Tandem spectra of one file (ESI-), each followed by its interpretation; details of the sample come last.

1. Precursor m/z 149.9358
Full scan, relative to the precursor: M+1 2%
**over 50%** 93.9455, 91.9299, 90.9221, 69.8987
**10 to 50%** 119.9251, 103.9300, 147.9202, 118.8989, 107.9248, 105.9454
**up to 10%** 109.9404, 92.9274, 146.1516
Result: Likely inorganic or metal-containing ion. Elutes at 1028 s. CE 21.5.

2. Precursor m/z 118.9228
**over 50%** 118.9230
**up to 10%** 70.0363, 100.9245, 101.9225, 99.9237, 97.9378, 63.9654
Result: Likely inorganic or metal-containing ion. A better scan would help confirm this. Elutes at 1031 s. CE 21.5.

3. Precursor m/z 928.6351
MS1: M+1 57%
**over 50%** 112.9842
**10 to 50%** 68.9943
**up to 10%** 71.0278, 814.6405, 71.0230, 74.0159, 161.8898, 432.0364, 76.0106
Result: Best ion formula, uncertain: C48H91NNaO14-. Another ion of the same compound would help confirm this. Elutes at 1025 s. CE 21.5.

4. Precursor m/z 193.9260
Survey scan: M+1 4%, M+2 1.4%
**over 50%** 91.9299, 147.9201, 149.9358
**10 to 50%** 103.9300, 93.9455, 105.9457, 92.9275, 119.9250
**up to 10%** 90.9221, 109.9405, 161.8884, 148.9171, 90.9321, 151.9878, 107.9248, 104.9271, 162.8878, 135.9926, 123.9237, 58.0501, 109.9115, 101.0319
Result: Likely inorganic or metal-containing ion. Elutes at 1020 s. CE 21.5.

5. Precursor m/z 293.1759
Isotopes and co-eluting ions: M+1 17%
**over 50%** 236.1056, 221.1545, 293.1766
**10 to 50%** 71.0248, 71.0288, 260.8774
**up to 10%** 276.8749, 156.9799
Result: Ion C17H25O4-, likely [M-H]- of C17H26O4; structure open. Elutes at 1019 s. CE 21.5.
Annotated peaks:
  m/z 293.1766 C17H25O4- (precursor)
  m/z 236.1056 C13H16O4-•
  m/z 221.1545 C14H21O2-

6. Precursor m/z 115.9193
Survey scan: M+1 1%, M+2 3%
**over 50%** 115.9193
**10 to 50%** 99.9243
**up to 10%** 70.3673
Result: Likely inorganic or metal-containing ion. A better scan would help confirm this. Elutes at 1022 s. CE 21.5.

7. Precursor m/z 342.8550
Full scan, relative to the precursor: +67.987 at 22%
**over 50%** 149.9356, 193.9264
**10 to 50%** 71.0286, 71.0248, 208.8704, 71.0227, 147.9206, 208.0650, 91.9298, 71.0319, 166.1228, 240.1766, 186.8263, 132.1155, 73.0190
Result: Likely inorganic or metal-containing ion. Elutes at 1024 s. CE 21.5.

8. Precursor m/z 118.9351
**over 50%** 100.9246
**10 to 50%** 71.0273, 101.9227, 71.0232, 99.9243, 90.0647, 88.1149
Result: Likely inorganic or metal-containing ion. A better scan would help confirm this. The spectrum may be mixed. Elutes at 1032 s. CE 21.5.

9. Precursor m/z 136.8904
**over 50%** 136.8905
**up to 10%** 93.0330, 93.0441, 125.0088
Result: Likely inorganic or metal-containing ion. A better scan would help confirm this. Elutes at 1022 s. CE 21.5.

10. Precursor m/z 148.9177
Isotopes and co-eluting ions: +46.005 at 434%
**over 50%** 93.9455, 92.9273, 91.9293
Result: Likely inorganic or metal-containing ion. Elutes at 1019 s. CE 21.5.

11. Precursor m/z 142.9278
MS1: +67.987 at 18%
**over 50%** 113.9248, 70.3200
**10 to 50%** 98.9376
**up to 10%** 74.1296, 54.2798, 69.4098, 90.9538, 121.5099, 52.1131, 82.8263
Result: Likely inorganic or metal-containing ion. A better scan would help confirm this. Elutes at 1020 s. CE 21.5.

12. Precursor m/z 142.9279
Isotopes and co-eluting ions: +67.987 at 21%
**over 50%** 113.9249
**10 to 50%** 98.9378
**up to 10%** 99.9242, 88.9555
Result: Likely inorganic or metal-containing ion. Elutes at 1030 s. CE 21.5.

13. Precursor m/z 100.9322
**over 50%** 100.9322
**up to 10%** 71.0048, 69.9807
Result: Likely inorganic or metal-containing ion. A better scan would help confirm this. Elutes at 1031 s. CE 21.5.

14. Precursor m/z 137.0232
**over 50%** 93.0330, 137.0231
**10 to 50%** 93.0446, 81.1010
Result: Likely inorganic or metal-containing ion. A better scan would help confirm this. The spectrum may be mixed. Elutes at 1025 s. CE 21.5.

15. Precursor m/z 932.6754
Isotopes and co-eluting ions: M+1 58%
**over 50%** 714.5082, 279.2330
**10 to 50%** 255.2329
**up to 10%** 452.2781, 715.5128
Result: Best ion formula, uncertain: C54H95NO9P-. Elutes at 1027 s. CE 21.5.
Annotated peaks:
  m/z 714.5082 C39H73NO8P-
  m/z 452.2781 C21H43NO7P-
  m/z 279.2330 C18H31O2-
  m/z 255.2329 C16H31O2-

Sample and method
Species: Solanum lycopersicum
MS platform: Thermo Q Exactive Plus Orbitrap
Preparation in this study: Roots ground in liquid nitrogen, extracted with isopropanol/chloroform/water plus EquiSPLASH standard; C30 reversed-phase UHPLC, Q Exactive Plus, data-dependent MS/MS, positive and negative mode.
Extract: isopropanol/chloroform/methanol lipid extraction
Treatment: control (no waterlogging)
Material: roots
Method: C30 reversed phase, negative mode
Strain: Moneymaker
Data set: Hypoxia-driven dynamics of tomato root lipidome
